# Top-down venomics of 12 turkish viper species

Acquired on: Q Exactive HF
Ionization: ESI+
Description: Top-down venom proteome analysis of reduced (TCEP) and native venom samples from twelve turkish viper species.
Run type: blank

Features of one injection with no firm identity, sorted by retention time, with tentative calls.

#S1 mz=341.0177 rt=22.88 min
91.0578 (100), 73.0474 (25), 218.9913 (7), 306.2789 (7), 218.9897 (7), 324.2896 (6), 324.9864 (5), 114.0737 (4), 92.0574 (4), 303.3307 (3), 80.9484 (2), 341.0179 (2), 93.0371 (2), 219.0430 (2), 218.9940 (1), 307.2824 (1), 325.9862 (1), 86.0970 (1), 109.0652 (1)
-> Ranked ion formulas (unconfirmed): C14H14ClN2O2S2+ (45% of fragment height).

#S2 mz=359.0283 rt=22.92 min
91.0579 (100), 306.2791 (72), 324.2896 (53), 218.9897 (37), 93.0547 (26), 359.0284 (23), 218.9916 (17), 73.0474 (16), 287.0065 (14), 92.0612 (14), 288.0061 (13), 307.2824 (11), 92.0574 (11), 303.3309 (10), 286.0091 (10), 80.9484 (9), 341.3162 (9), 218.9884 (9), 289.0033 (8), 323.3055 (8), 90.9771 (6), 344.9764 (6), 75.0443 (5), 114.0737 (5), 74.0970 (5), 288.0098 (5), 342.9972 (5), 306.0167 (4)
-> Unknown.

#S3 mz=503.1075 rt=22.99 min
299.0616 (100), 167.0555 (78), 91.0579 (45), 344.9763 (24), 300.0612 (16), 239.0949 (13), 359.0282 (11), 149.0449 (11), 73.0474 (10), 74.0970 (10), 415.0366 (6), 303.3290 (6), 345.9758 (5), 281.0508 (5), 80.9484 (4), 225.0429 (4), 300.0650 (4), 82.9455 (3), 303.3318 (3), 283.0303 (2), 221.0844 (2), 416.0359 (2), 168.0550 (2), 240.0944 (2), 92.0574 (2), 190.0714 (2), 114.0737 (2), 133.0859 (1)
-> Reads as siloxane background ion. Estimated probability 0.95.

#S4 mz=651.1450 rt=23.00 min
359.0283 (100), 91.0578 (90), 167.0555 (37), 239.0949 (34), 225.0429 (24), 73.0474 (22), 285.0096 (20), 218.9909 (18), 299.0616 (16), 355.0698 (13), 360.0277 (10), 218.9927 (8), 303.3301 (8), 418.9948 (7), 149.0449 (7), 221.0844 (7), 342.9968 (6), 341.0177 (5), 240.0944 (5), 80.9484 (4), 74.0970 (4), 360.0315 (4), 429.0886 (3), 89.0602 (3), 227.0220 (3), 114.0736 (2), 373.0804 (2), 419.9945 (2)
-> Reads as siloxane background ion. Estimated probability 0.95.

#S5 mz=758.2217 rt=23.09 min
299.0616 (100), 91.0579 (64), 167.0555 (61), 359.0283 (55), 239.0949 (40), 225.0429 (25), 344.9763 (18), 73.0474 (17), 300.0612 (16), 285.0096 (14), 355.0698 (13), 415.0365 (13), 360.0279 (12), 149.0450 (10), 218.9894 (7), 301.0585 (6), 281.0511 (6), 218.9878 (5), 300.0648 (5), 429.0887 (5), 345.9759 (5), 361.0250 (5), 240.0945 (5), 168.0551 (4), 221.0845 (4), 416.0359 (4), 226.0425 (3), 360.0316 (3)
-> Reads as siloxane background ion. Estimated probability 0.95.

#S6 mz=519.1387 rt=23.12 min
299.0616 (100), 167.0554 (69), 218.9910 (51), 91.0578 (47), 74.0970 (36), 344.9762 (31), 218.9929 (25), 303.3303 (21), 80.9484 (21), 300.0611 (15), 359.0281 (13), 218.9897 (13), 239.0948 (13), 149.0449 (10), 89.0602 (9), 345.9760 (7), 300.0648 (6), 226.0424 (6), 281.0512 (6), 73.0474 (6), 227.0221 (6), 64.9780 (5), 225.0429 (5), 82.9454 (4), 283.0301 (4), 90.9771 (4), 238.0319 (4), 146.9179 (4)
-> Reads as siloxane background ion. Estimated probability 0.95.

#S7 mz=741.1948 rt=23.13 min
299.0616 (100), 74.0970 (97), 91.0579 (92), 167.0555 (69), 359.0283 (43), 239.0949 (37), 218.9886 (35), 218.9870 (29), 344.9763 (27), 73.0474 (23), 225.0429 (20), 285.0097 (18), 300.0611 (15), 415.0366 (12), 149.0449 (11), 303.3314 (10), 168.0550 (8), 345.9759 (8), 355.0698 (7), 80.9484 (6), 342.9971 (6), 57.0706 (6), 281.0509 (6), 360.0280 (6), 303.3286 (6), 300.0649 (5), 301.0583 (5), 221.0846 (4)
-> Reads as siloxane background ion. Estimated probability 0.95.

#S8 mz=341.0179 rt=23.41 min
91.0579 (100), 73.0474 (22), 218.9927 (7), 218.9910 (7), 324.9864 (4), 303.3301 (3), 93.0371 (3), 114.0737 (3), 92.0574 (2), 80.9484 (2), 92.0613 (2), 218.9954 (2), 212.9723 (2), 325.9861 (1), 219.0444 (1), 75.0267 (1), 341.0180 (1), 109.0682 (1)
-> Ranked ion formulas (unconfirmed): C14H14ClN2O2S2+ (51% of fragment height).
